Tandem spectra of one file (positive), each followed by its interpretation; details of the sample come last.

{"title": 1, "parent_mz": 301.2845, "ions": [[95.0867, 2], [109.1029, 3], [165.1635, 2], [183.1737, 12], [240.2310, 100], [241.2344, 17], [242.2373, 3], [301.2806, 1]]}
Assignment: [M+H]+ of C17H36N2O2; probably lauramidopropyl dimethylamine oxide, CCCCCCCCCCCC(=O)NCCC[N+](C)(C)[O-] or a near isomer. Likely class: Fatty Acyls. Confidence 0.76. Retention 384 s.
Candidates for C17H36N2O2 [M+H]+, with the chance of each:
- lauramidopropyl dimethylamine oxide, CCCCCCCCCCCC(=O)NCCC[N+](C)(C)[O-] 0.76
- other 0.24

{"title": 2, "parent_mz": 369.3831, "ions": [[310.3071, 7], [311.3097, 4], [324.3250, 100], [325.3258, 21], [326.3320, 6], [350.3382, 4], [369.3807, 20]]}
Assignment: Losses from the precursor: C2H7N to 324.3250. [M+H]+ of C23H48N2O; probably Stearamidopropyl dimethylamine, CCCCCCCCCCCCCCCCCC(=O)NCCCN(C)C or a near isomer. Likely class: Fatty Acyls. Confidence 0.80. Retention 521 s.
Candidates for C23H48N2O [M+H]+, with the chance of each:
- Stearamidopropyl dimethylamine, CCCCCCCCCCCCCCCCCC(=O)NCCCN(C)C 0.80
- other 0.20

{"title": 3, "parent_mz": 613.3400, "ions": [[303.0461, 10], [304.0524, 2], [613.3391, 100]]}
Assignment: Likely HO-PEG13-OH, OCCOCCOCCOCCOCCOCCOCCOCCOCCOCCOCCOCCOCCO (C26H54O14, [M+Na]+). Likely class: Organooxygen compounds. This ion alone may not settle the call. Confidence 0.81. Retention 248 s.

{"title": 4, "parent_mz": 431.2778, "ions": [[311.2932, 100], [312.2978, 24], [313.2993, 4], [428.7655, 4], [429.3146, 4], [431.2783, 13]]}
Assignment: Tentative composition C26H39O5+. This scan alone may not settle the call. Retention 540 s.

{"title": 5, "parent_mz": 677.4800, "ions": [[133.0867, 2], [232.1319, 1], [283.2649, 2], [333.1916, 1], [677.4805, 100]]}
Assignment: Ion C34H70NaO11+, likely [M+Na]+ of C34H70O11; structure open. This ion alone may not settle the call. Confidence 0.90. Retention 572 s.

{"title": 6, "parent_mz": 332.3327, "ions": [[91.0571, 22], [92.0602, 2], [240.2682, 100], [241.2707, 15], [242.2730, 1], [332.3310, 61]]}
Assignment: [M]+ of C23H42N; a weak lead is dodecyl-[(4-ethylphenyl)methyl]-dimethylazanium, CCCCCCCCCCCC[N+](C)(C)Cc1ccc(CC)cc1 or something close to it. This scan alone may not settle the call. Confidence 0.54. Retention 503 s.
Candidates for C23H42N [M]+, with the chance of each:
- dodecyl-[(4-ethylphenyl)methyl]-dimethylazanium, CCCCCCCCCCCC[N+](C)(C)Cc1ccc(CC)cc1 0.54
- other 0.46

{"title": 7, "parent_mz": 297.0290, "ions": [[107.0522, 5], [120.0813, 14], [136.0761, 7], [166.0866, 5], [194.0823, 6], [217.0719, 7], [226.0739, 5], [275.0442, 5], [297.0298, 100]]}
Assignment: Losses from the precursor: SO3 to 217.0719. Ion formula C13H10N2NaO3S+; adduct and structure open. Retention 192 s.

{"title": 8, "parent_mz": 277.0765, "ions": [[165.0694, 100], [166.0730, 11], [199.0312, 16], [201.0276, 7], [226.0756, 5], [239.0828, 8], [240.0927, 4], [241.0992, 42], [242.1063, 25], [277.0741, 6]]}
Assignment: Losses from the precursor: HCl to 241.0992, C6H6 to 199.0312. Likely (2-Chlorophenyl)diphenylmethanol, OC(c1ccccc1)(c1ccccc1)c1ccccc1Cl (C19H15ClO, [M+H-H2O]+). Likely class: Triphenyl compounds. Confidence 0.76. Retention 354 s.
Candidates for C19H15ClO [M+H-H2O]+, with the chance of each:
- (2-Chlorophenyl)diphenylmethanol, OC(c1ccccc1)(c1ccccc1)c1ccccc1Cl 0.76
- other 0.24

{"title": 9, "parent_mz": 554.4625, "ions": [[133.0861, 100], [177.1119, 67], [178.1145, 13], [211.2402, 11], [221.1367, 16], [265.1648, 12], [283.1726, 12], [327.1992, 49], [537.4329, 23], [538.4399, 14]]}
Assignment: Losses from the precursor: NH3 to 537.4329. [M+NH4]+ of C29H60O8; a weak lead is CCCCCCCCCCCCCCCOCCOCCOCCOCCOCCOCCOCCO or something close to it. Likely class: Organooxygen compounds. Confidence 0.54. Retention 607 s.
Candidates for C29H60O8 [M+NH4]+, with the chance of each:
- CCCCCCCCCCCCCCCOCCOCCOCCOCCOCCOCCOCCO 0.54
- other 0.46

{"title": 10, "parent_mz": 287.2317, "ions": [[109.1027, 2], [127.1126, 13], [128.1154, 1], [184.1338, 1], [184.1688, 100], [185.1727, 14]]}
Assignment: Likely carboxymethyl-dimethyl-[3-(octanoylamino)propyl]azanium, CCCCCCCC(=O)NCCC[N+](C)(C)CC(=O)[O-] (C15H30N2O3, [M+H]+). Confidence 0.82. Retention 273 s.
Candidates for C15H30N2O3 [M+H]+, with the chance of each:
- carboxymethyl-dimethyl-[3-(octanoylamino)propyl]azanium, CCCCCCCC(=O)NCCC[N+](C)(C)CC(=O)[O-] 0.82
- other 0.18

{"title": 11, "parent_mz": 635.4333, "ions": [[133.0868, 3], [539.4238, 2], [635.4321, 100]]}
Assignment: Ion C31H64NaO11+, likely [M+Na]+ of C31H64O11; structure open. Likely class: Organooxygen compounds. This ion alone may not settle the call. Confidence 0.81. Retention 494 s.

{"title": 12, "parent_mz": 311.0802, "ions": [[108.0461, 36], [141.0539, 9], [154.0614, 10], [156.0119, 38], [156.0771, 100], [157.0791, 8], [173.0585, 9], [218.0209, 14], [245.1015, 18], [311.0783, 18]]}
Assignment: Likely Sulfadimethoxine, COc1cc(NS(=O)(=O)c2ccc(N)cc2)nc(OC)n1 (C12H14N4O4S, [M+H]+). Likely class: Benzene and substituted derivatives. Confidence 0.79. Retention 290 s.
Candidates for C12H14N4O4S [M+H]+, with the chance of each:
- Sulfadimethoxine, COc1cc(NS(=O)(=O)c2ccc(N)cc2)nc(OC)n1 0.79
- sulphamoprine, COc1cc(OC)nc(NS(=O)(=O)c2ccc(N)cc2)n1 0.09
- Sulfadoxine, COc1ncnc(NS(=O)(=O)c2ccc(N)cc2)c1OC 0.05
- other 0.07

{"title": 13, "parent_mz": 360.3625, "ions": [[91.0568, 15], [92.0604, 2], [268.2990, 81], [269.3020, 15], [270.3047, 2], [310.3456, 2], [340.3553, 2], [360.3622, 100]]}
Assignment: [M]+ of C25H46N; probably Cetalkonium, CCCCCCCCCCCCCCCC[N+](C)(C)Cc1ccccc1 or a near isomer. Confidence 0.83. Retention 549 s.
Candidates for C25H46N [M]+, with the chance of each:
- Cetalkonium, CCCCCCCCCCCCCCCC[N+](C)(C)Cc1ccccc1 0.83
- other 0.17

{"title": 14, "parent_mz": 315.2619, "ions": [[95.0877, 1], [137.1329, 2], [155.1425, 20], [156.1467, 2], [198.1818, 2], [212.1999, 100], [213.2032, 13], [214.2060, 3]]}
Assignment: Peaks explained: 212.1999 C13H26NO+, 155.1425 C10H19O+. Tentatively 2-[3-(decanoylamino)propyl-dimethylazaniumyl]acetate, CCCCCCCCCC(=O)NCCC[N+](C)(C)CC(=O)[O-] (C17H34N2O3, [M+H]+). Confidence 0.53. Retention 329 s.
Candidates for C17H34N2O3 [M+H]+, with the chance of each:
- 2-[3-(decanoylamino)propyl-dimethylazaniumyl]acetate, CCCCCCCCCC(=O)NCCC[N+](C)(C)CC(=O)[O-] 0.53
- other 0.47

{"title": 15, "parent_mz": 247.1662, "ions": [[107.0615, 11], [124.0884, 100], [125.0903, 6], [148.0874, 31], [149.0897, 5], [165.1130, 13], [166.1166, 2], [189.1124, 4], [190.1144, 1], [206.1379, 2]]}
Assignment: Tentative composition C12H19N6+. Confidence 0.74. Retention 855 s.

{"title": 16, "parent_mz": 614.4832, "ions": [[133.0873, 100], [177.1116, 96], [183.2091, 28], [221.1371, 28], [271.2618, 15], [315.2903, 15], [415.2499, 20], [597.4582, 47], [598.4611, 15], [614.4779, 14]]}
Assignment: Losses from the precursor: NH3 to 597.4582. [M+NH4]+ of C31H64O10; a weak lead is CCCCCCCCCCCCCOCCOCCOCCOCCOCCOCCOCCOCCOCCO or something close to it. Likely class: Organooxygen compounds. Confidence 0.51. Retention 548 s.
Candidates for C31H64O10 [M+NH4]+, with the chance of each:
- CCCCCCCCCCCCCOCCOCCOCCOCCOCCOCCOCCOCCOCCO 0.37
- CC(C)CCCCCCCCCCOCCOCCOCCOCCOCCOCCOCCOCCOCCO 0.06
- CCCCCCCCCCC(C)COCCOCCOCCOCCOCCOCCOCCOCCOCCO 0.04
- other 0.53

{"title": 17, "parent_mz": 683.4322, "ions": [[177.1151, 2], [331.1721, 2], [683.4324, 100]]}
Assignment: Tentative composition C37H63O11+. This scan alone may not settle the call. Retention 506 s.

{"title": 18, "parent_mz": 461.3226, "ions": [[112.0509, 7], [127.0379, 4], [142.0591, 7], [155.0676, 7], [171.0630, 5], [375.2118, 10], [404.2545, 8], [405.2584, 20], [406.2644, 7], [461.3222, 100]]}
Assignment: Losses from the precursor: C4H8 to 405.2584. Peaks explained: 405.2584 C22H38NaO5+, 375.2118 C20H32NaO5+, 171.0630 C6H12NaO4+, 155.0676 C6H12NaO3+. Ion C26H46NaO5+, likely [M+Na]+ of C26H46O5; structure open. Likely class: Benzene and substituted derivatives. Confidence 0.88. Retention 560 s.

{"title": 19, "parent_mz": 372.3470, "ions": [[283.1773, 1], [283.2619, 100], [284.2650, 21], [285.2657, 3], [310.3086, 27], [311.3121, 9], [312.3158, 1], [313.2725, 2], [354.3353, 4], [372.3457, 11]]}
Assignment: Ion C22H46NO3+, likely [M+H]+ of C22H45NO3; structure open. Confidence 0.82. Retention 501 s.
Candidates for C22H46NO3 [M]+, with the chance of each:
- 2-hexadecanoyloxyethyl-(2-hydroxyethyl)-dimethylazanium, CCCCCCCCCCCCCCCC(=O)OCC[N+](C)(C)CCO 0.11
- other 0.89

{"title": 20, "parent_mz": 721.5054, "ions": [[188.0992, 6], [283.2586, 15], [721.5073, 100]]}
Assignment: Ion formula C36H74NaO12+; adduct and structure open. This ion alone may not settle the call. Retention 569 s.

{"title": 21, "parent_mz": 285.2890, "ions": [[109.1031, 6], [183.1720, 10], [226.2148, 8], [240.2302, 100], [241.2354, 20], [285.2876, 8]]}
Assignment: Losses from the precursor: C2H7N to 240.2302. [M+H]+ of C17H36N2O; a weak lead is N-[3-(Dimethylamino)propyl]dodecanamide, CCCCCCCCCCCC(=O)NCCCN(C)C or something close to it. Confidence 0.53. Retention 382 s.
Candidates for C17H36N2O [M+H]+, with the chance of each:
- N-[3-(Dimethylamino)propyl]dodecanamide, CCCCCCCCCCCC(=O)NCCCN(C)C 0.38
- N-[2-(dimethylamino)ethyl]tridecanamide, CCCCCCCCCCCCC(=O)NCCN(C)C 0.19
- N-[3-(ethylamino)propyl]dodecanamide, CCCCCCCCCCCC(=O)NCCCNCC 0.08
- other 0.35

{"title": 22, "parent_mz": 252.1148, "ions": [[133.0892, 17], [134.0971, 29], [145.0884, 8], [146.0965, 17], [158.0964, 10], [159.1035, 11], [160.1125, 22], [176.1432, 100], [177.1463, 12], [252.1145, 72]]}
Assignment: Tentative formulas, best first: C14H19ClNO+ (92% of fragment height). Retention 853 s.

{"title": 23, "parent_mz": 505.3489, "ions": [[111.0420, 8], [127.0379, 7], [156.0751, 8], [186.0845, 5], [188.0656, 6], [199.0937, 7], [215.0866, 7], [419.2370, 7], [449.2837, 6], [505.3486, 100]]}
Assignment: Losses from the precursor: C4H8 to 449.2837. Fragment formulas: 199.0937 C8H16NaO4+, 111.0420 C4H8NaO2+. Ion C28H50NaO6+, likely [M+Na]+ of C28H50O6; structure open. Confidence 0.71. Retention 559 s.

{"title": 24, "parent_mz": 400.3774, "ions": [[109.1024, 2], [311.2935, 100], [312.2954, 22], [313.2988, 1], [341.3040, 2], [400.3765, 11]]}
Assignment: [M]+ of C24H50NO3; a weak lead is 2-hydroxyethyl-dimethyl-(2-octadecanoyloxyethyl)azanium, CCCCCCCCCCCCCCCCCC(=O)OCC[N+](C)(C)CCO or something close to it. Confidence 0.59. Retention 547 s.
Candidates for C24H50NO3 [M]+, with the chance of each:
- 2-hydroxyethyl-dimethyl-(2-octadecanoyloxyethyl)azanium, CCCCCCCCCCCCCCCCCC(=O)OCC[N+](C)(C)CCO 0.59
- other 0.41

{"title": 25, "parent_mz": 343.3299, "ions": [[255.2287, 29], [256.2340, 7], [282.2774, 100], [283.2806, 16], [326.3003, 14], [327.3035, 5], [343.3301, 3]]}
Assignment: Ion C20H43N2O2+, likely [M+H]+ of C20H42N2O2; structure open. Confidence 0.99. Retention 458 s.
Candidates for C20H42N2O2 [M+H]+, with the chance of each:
- N-[2-(2-hydroxyethylamino)ethyl]hexadecanamide, CCCCCCCCCCCCCCCC(=O)NCCNCCO 0.30
- CCCCCCCCCCCCCCCC(=O)N(CCN)CCO (in silico) 0.09
- other 0.61

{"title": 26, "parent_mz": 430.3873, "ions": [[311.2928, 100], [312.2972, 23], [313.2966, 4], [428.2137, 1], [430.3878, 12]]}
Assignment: [M]+ of C25H52NO4; a weak lead is bis(2-hydroxyethyl)-methyl-(2-octadecanoyloxyethyl)azanium, CCCCCCCCCCCCCCCCCC(=O)OCC[N+](C)(CCO)CCO or something close to it. Confidence 0.62. Retention 534 s.
Candidates, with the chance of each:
- bis(2-hydroxyethyl)-methyl-(2-octadecanoyloxyethyl)azanium, CCCCCCCCCCCCCCCCCC(=O)OCC[N+](C)(CCO)CCO as [M]+ 0.62
- 2-(2-prop-2-enoxyethoxy)ethyl octadecanoate, C=CCOCCOCCOC(=O)CCCCCCCCCCCCCCCCC as [M+NH4]+ 0.04
- 2-[2-[2-(methylamino)ethoxy]ethoxy]ethyl octadecanoate, CCCCCCCCCCCCCCCCCC(=O)OCCOCCOCCNC as [M+H]+ 0.03
- other 0.31

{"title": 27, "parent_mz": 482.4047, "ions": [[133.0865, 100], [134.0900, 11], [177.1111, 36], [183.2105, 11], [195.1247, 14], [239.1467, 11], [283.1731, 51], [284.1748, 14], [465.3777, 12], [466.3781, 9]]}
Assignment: Losses from the precursor: NH3 to 465.3777. Ion C25H56NO7+, likely [M+NH4]+ of C25H52O7; structure open. Likely class: Organooxygen compounds. Confidence 0.87. Retention 555 s.
Candidates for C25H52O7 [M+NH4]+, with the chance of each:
- CCCCCCCCCCCCCOCCOCCOCCOCCOCCOCCO 0.24
- CCCCCCCCCCCC(C)OCCOCCOCCOCCOCCOCCO (in silico) 0.08
- other 0.68

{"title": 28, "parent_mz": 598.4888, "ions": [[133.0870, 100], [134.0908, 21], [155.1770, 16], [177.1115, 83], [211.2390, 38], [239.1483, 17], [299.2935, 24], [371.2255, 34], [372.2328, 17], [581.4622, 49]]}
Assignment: Losses from the precursor: NH3 to 581.4622. Fragment formulas: 581.4622 C31H65O9+, 371.2255 C16H35O9+, 299.2935 C19H39O2+, 239.1483 C10H23O6+. [M+NH4]+ of C31H64O9; a weak lead is CCCCCCCCCCCCCCCOCCOCCOCCOCCOCCOCCOCCOCCO or something close to it. Likely class: Organooxygen compounds. Confidence 0.51. Retention 605 s.
Candidates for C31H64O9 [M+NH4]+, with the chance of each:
- CCCCCCCCCCCCCCCOCCOCCOCCOCCOCCOCCOCCOCCO 0.41
- other 0.59

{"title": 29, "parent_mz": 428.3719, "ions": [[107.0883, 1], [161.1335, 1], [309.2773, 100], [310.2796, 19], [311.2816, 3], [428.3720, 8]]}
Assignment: [M]+ of C25H50NO4; a weak lead is CCCCCCCCC=CCCCCCCCC(=O)OCC[N+](C)(CCO)CCO or something close to it. Confidence 0.59. Retention 501 s.
Candidates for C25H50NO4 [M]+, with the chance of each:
- CCCCCCCCC=CCCCCCCCC(=O)OCC[N+](C)(CCO)CCO 0.59
- other 0.41

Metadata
Species named by the depositors: Homo sapiens
Acquired on: maXis
Material: child mattress dust
Health: no asthma
Title: Mattress Dust
